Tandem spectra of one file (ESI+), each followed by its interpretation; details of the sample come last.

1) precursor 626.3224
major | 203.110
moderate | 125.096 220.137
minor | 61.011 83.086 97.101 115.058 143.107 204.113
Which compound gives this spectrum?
Best ion formula, uncertain: C33H45N4O8+. The selected precursor is its M+1 isotope peak. Observed at 2.8 min.

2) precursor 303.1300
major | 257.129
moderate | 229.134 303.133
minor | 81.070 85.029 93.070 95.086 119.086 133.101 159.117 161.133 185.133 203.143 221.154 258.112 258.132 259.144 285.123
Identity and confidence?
Best ion formula, uncertain: C14H20N2NaO4+. Another ion of the same compound would help confirm this. Observed at 2.8 min.

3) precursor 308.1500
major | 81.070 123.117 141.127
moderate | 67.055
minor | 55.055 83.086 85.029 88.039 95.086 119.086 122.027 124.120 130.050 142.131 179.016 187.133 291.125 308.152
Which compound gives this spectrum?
Formula candidates: C16H22NO5+ (82% of fragment height). Top candidate: [M+NH4]+ of C16H18O5. Under C16H22NO5+: fragment formulas: 187.133 C10H19O3+, 141.127 C9H17O+, 123.117 C9H15+, 85.029 C4H5O2+, 81.070 C6H9+, 67.055 C5H7+, 55.055 C4H7+. Observed at 2.8 min.

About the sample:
Organism or sample type: Homo sapiens
Mass spectrometer: Q Exactive
Study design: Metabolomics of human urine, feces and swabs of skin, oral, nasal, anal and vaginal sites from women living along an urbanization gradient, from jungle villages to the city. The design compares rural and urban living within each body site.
Run details: method: C18 positive ESI, Q Exactive; clinical group: healthy; extract: methanol; material: urine
Dataset: Amerindians UrbanizationGradient
